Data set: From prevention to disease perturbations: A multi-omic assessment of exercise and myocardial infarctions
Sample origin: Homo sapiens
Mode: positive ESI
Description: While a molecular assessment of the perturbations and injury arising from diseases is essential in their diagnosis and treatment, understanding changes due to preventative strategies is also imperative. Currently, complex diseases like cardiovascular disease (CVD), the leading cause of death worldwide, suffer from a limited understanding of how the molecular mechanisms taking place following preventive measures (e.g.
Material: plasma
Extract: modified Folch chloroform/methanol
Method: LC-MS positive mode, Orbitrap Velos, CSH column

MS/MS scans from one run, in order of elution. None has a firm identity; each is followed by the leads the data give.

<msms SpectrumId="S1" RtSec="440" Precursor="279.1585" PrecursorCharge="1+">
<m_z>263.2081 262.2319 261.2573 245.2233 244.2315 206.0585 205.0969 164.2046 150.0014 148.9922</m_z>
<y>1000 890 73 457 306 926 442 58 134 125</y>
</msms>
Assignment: The ion is C16H23O4+. A better scan would help confirm this. Some main peaks are unassigned, so the spectrum may be mixed.

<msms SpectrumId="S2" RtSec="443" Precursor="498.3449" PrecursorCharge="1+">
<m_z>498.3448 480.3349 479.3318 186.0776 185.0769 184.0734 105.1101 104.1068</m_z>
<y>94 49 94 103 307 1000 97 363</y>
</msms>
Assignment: The ion is C24H51NO7P+. Class: Glycerophospholipids. The selected precursor is its M+2 isotope peak. Estimated probability 0.93.

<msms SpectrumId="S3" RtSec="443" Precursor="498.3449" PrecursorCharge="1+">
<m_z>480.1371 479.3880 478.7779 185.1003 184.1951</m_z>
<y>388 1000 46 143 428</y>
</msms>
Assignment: The ion is C24H51NO7P+. The selected precursor is its M+2 isotope peak.

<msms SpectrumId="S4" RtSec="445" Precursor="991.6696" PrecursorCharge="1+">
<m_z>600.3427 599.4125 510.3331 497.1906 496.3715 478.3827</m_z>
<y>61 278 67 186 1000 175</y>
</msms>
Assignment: The ion is C48H101N2O14P2+. A better scan would help confirm this. Estimated probability 0.95.
Peaks:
600.3427 = C27H56NO9P2+
599.4125 = C28H59N2O11+
510.3331 = C28H49NO5P+

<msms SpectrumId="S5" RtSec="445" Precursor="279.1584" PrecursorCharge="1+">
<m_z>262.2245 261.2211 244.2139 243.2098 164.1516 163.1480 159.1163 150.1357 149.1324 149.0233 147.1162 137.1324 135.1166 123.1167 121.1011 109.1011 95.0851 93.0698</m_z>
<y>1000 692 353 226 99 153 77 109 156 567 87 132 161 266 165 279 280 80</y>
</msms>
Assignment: C16H23O4+; most likely C16H22O4 as [M+H]+. No structure assigned.

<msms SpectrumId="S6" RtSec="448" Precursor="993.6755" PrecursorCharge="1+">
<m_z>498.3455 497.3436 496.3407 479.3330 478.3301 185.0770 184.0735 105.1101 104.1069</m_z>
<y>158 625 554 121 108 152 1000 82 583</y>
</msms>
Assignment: Ion formula probably C48H101N2O14P2+. The selected precursor is its M+2 isotope peak. Estimated probability 0.83.

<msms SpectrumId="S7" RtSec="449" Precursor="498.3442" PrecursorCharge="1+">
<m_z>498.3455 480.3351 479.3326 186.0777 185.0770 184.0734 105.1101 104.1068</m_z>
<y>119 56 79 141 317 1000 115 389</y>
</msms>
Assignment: Ion formula probably C24H51NO7P+. The selected precursor is its M+2 isotope peak. Estimated probability 0.51.

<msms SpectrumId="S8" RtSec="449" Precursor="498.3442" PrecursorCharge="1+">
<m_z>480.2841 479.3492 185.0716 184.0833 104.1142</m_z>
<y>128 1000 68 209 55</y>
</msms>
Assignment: Ion formula probably C24H51NO7P+. The selected precursor is its M+2 isotope peak.

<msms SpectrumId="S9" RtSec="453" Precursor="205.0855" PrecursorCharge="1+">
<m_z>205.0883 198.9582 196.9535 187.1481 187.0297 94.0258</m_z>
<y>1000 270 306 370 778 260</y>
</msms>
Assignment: Ion formula probably C12H13O3+.

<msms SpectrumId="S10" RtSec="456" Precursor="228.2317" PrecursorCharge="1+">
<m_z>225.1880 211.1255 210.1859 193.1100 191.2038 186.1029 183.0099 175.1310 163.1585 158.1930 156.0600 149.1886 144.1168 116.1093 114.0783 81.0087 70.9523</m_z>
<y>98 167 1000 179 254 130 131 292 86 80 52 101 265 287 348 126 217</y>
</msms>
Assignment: Ion formula probably C14H30NO+. A better scan would help confirm this.

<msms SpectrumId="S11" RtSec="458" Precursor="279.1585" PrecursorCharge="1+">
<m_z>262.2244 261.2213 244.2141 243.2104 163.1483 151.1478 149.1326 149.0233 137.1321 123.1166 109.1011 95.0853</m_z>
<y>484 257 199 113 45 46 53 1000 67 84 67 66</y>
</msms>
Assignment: The ion is C16H23O4+. A better scan would help confirm this.

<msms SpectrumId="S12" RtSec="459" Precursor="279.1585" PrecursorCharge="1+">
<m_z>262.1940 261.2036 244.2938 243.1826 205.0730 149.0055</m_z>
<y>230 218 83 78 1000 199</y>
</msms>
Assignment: The ion is C16H23O4+. A better scan would help confirm this. Some main peaks are unassigned, so the spectrum may be mixed.

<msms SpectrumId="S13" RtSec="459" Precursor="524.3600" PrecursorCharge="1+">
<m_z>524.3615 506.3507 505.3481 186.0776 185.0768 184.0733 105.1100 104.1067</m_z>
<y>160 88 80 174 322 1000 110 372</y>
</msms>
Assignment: The ion is C26H53NO7P+. Class: Glycerophospholipids. The selected precursor is its M+2 isotope peak. Estimated probability 0.95.

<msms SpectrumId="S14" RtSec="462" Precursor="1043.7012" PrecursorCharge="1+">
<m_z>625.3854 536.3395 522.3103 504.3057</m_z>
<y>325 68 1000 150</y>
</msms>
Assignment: The ion is C52H105N2O14P2+. A better scan would help confirm this. Some main peaks are unassigned, so the spectrum may be mixed.

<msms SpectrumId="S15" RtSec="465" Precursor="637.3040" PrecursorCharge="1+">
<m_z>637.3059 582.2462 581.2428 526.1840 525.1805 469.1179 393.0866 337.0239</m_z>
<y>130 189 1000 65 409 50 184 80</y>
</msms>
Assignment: Ion formula probably C33H51O8P2+. Estimated probability 0.58.
Peaks:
637.3059 = precursor
581.2428 = C29H43O8P2+ loss of C4H8
525.1805 = C25H35O8P2+
469.1179 = C21H27O8P2+
393.0866 = C15H23O8P2+
337.0239 = C11H15O8P2+
Candidates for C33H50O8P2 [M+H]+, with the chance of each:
CC(C)(C)c1ccc(OP2(=O)OCC3(CO2)COP(=O)(Oc2ccc(C(C)(C)C)cc2C(C)(C)C)OC3)c(C(C)(C)C)c1: 47%
none of these: 53%
